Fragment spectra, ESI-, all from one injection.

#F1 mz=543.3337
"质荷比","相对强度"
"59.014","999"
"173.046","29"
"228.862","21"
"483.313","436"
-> Ion formula probably C32H47O7-. Energy setting: 27.5.
Annotated peaks: 483.313: C30H43O5- loss of C2H4O2; 59.014: C2H3O2-

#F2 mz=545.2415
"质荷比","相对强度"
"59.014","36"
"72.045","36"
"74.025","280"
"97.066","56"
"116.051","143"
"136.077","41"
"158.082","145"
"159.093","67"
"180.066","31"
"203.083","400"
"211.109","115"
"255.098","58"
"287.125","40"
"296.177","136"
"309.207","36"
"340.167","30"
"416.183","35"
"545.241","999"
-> Low-mass fragments fit 159.093 C10H11N2-, 158.082 C7H12NO3-, 136.077 C8H10NO-, 116.051 C8H6N-, 97.066 C6H9O-, 74.025 C2H4NO2-, 72.045 C3H6NO-, 59.014 C2H3O2-. Often a marker: 74.025 (glycinate); isomers are possible. Energy setting: 27.5.

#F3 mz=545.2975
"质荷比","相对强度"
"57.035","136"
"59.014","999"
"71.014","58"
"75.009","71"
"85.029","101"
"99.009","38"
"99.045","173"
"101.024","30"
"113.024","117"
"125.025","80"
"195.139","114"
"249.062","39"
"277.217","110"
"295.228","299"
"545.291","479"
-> Ion formula probably C27H45O11-. Energy setting: 27.5.
Annotated peaks: 295.228: C18H31O3-; 277.217: C18H29O2-; 195.139: C12H19O2-; 125.025: C6H5O3-; 113.024: C5H5O3-; 99.045: C5H7O2-; 85.029: C4H5O2-; 75.009: C2H3O3-; 71.014: C3H3O2-; 59.014: C2H3O2-; 57.035: C3H5O-

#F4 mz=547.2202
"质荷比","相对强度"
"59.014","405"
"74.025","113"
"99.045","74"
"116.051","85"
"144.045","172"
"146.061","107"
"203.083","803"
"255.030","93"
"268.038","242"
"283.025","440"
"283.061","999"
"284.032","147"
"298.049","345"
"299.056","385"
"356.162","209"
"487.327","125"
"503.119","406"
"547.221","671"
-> Low-mass fragments fit 116.051 C8H6N-, 99.045 C5H7O2-, 74.025 C2H4NO2-, 59.014 C2H3O2-. Formula candidates: C29H31N4O7-, score 0.09. Energy setting: 27.5.

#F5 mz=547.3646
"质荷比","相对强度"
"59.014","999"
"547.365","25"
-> Ion C32H51O7-, likely [M-H]- of C32H52O7; structure open. Energy setting: 27.5.
Annotated peaks: 547.365: C32H51O7- (precursor); 59.014: C2H3O2-

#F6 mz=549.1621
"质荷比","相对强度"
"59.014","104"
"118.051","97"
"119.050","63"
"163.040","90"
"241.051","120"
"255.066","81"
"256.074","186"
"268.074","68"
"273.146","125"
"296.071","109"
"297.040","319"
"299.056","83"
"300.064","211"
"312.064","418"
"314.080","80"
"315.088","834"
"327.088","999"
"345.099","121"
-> Ion formula probably C26H29O13-. Energy setting: 27.5.
Annotated peaks: 345.099: C18H17O7-; 327.088: C18H15O6-; 315.088: C17H15O6-; 312.064: C17H12O6-•; 300.064: C16H12O6-•; 299.056: C16H11O6-; 297.040: C16H9O6-; 256.074: C15H12O4-•; 255.066: C15H11O4-; 241.051: C14H9O4-; 163.040: C9H7O3-; 119.050: C8H7O-; 59.014: C2H3O2-

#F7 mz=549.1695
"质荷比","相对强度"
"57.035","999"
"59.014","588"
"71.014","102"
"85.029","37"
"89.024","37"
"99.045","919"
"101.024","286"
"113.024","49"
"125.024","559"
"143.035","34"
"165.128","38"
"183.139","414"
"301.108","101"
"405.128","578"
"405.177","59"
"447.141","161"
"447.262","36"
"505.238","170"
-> Low-mass fragments fit 125.024 C6H5O3-, 101.024 C4H5O3-, 99.045 C5H7O2-, 71.014 C3H3O2-, 59.014 C2H3O2-, 57.035 C3H5O-. Formula candidates: C29H29N2O7S-, score 0.33. Energy setting: 27.5.

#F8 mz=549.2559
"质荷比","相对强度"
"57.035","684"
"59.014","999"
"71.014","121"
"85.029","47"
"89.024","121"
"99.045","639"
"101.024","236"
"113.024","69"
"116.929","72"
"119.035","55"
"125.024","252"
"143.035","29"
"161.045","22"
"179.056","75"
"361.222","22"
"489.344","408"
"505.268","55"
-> Ion formula probably C25H41O13-. Energy setting: 27.5.
Annotated peaks: 505.268: C24H41O11- loss of CO2; 179.056: C6H11O6-; 125.024: C6H5O3-; 119.035: C4H7O4-; 113.024: C5H5O3-; 101.024: C4H5O3-; 99.045: C5H7O2-; 89.024: C3H5O3-; 85.029: C4H5O2-; 71.014: C3H3O2-; 59.014: C2H3O2-; 57.035: C3H5O-

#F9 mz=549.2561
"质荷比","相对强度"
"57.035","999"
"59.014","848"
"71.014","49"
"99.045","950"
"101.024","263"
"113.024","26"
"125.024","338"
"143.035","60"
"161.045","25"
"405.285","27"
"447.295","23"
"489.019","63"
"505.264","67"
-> Ion formula probably C25H41O13-. Energy setting: 27.5.
Annotated peaks: 143.035: C6H7O4-; 125.024: C6H5O3-; 101.024: C4H5O3-; 99.045: C5H7O2-; 71.014: C3H3O2-; 59.014: C2H3O2-; 57.035: C3H5O-

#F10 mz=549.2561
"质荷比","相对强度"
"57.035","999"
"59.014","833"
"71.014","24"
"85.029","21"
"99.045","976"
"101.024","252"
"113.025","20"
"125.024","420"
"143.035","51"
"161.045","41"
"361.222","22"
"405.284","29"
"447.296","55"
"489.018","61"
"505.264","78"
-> Ion formula probably C25H41O13-. Energy setting: 27.5.
Annotated peaks: 143.035: C6H7O4-; 125.024: C6H5O3-; 101.024: C4H5O3-; 99.045: C5H7O2-; 59.014: C2H3O2-; 57.035: C3H5O-

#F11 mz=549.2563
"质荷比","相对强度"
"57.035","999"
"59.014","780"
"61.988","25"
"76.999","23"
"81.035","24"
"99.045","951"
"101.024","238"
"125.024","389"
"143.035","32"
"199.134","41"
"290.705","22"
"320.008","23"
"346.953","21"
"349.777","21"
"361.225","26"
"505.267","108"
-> Ion formula probably C25H41O13-. Energy setting: 27.5.
Annotated peaks: 505.267: C24H41O11- loss of CO2; 199.134: C11H19O3-; 125.024: C6H5O3-; 101.024: C4H5O3-; 99.045: C5H7O2-; 59.014: C2H3O2-; 57.035: C3H5O-

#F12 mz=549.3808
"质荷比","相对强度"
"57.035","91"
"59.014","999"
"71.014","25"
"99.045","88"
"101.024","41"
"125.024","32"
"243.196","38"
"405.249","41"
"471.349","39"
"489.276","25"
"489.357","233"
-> Low-mass fragments fit 99.045 C5H7O2-, 59.014 C2H3O2-, 57.035 C3H5O-. Energy setting: 27.5.

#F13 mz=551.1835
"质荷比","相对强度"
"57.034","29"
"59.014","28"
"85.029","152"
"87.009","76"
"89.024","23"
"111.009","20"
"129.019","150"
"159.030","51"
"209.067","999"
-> Low-mass fragments fit 87.009 C3H3O3-, 85.029 C4H5O2-. Energy setting: 27.5.

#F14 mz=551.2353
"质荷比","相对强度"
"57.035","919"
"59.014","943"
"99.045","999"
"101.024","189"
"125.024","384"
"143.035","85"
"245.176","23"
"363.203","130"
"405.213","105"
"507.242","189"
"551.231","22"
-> Ion C24H39O14-, likely [M-H]- of C24H40O14; structure open. Likely class: Saccharolipids. Energy setting: 27.5.
Annotated peaks: 551.231: C24H39O14- (precursor); 405.213: C19H33O9- loss of C5H6O5; 363.203: C17H31O8- loss of C7H8O6; 143.035: C6H7O4-; 125.024: C6H5O3-; 101.024: C4H5O3-; 99.045: C5H7O2-; 59.014: C2H3O2-; 57.035: C3H5O-

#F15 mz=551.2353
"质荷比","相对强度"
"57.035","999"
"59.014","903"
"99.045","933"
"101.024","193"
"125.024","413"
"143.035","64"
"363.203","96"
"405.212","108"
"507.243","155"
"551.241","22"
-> Ion C24H39O14-, likely [M-H]- of C24H40O14; structure open. Energy setting: 27.5.
Annotated peaks: 551.241: C24H39O14- (precursor); 405.212: C19H33O9- loss of C5H6O5; 363.203: C17H31O8- loss of C7H8O6; 143.035: C6H7O4-; 125.024: C6H5O3-; 101.024: C4H5O3-; 99.045: C5H7O2-; 59.014: C2H3O2-; 57.035: C3H5O-

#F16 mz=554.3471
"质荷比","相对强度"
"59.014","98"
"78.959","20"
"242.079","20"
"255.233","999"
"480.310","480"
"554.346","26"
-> Likely the lipid LPC 16:0 (C24H50NO7P, [M+CH3COO]-). Energy setting: 27.5.
Annotated peaks: 554.346: C26H53NO9P- (precursor); 480.310: C23H47NO7P- loss of C3H6O2; 255.233: C16H31O2-; 59.014: C2H3O2-

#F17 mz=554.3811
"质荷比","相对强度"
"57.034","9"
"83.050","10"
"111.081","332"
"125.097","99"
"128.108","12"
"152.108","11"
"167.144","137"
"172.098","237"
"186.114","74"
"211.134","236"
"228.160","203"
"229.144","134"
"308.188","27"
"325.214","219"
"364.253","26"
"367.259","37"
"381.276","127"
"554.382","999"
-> Formula candidates: C29H52N3O7-, score 0.58. If C29H52N3O7-: fragments: 381.276 C21H37N2O4-, 325.214 C17H29N2O4-, 308.188 C17H26NO4-, 229.144 C12H21O4-, 228.160 C12H22NO3-, 211.134 C12H19O3-, 186.114 C9H16NO3-, 172.098 C8H14NO3-, 167.144 C11H19O-, 125.097 C8H13O-, 111.081 C7H11O-. Energy setting: 27.5.

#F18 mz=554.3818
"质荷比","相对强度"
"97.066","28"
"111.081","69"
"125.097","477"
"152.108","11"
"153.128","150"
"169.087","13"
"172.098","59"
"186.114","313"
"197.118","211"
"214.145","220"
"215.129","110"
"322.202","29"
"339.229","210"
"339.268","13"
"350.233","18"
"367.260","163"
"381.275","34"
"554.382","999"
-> Low-mass fragments fit 172.098 C8H14NO3-, 153.128 C10H17O-, 125.097 C8H13O-, 111.081 C7H11O-, 97.066 C6H9O-. Formula candidates: C29H52N3O7-, score 0.13. Energy setting: 27.5.

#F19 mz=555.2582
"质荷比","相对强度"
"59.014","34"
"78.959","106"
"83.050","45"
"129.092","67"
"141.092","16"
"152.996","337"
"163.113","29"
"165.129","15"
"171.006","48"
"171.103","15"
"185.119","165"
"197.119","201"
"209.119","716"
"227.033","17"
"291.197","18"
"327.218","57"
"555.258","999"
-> Formula candidates: C24H44O12P-, score 0.69. The first would be C24H45O12P as [M-H]-. If C24H44O12P-: main product ions: 327.218 C18H31O5-, 209.119 C12H17O3-, 197.119 C11H17O3-, 185.119 C10H17O3-, 171.006 C3H8O6P-, 163.113 C11H15O-, 152.996 C3H6O5P-, 129.092 C7H13O2-, 83.050 C5H7O-, 78.959 O3P-, 59.014 C2H3O2-. Energy setting: 27.5.

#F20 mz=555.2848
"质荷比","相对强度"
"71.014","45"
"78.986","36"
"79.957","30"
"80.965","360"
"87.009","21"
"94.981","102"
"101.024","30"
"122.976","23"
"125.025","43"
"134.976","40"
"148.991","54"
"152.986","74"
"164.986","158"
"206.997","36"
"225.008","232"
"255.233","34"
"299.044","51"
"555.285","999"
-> A weak lead: SQMG 16:0, C25H48O11S, [M-H]-. Energy setting: 27.5.
Annotated peaks: 555.285: C25H47O11S- (precursor); 255.233: C16H31O2-; 225.008: C6H9O7S-; 206.997: C6H7O6S-; 164.986: C4H5O5S-; 152.986: C3H5O5S-; 148.991: C4H5O4S-; 134.976: C3H3O4S-; 125.025: C6H5O3-; 122.976: C2H3O4S-; 101.024: C4H5O3-; 94.981: CH3O3S-; 87.009: C3H3O3-; 80.965: HO3S-; 78.986: CH3O2S-; 71.014: C3H3O2-

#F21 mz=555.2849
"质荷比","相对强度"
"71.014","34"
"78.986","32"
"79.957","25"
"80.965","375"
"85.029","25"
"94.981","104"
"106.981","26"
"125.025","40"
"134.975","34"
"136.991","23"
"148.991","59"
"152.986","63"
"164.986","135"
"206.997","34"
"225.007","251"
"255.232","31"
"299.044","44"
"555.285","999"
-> A weak lead: SQMG 16:0, C25H48O11S, [M-H]-. Energy setting: 27.5.
Annotated peaks: 555.285: C25H47O11S- (precursor); 299.044: C9H15O9S-; 225.007: C6H9O7S-; 206.997: C6H7O6S-; 164.986: C4H5O5S-; 152.986: C3H5O5S-; 148.991: C4H5O4S-; 136.991: C3H5O4S-; 134.975: C3H3O4S-; 125.025: C6H5O3-; 106.981: C2H3O3S-; 94.981: CH3O3S-; 85.029: C4H5O2-; 80.965: HO3S-; 78.986: CH3O2S-; 71.014: C3H3O2-

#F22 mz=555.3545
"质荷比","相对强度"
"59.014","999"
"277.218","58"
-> Ion formula probably C30H51O9-. Energy setting: 27.5.
Annotated peaks: 277.218: C18H29O2-; 59.014: C2H3O2-

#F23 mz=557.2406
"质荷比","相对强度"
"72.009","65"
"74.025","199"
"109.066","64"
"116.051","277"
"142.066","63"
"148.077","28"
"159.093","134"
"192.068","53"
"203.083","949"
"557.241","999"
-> Low-mass fragments fit 159.093 C10H11N2-, 142.066 C10H8N-, 116.051 C8H6N-, 109.066 C7H9O-, 74.025 C2H4NO2-, 72.009 C2H2NO2-. Often a marker: 74.025 (glycinate); isomers are possible. Formula candidates: C31H33N4O6-, score 0.29. Energy setting: 27.5.

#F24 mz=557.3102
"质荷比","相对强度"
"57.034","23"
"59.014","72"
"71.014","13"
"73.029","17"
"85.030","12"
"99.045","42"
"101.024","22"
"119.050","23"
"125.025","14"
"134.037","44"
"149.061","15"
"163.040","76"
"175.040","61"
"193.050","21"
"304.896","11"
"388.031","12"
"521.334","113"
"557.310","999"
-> Precursor loses HCl to 521.334. Low-mass fragments fit 125.025 C6H5O3-, 101.024 C4H5O3-, 99.045 C5H7O2-, 85.030 C4H5O2-, 73.029 C3H5O2-, 71.014 C3H3O2-, 59.014 C2H3O2-, 57.034 C3H5O-. Energy setting: 27.5.

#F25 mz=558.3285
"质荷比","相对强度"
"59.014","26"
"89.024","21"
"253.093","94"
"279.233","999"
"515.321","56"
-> Formula candidates: C28H48NO10-, score 0.89. If C28H48NO10-: assigned ions: 279.233 C18H31O2-, 253.093 C9H17O8-. Energy setting: 27.5.

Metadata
Organism listed for the study: Astragalus membranaceus
Instrument: Q Exactive
Study: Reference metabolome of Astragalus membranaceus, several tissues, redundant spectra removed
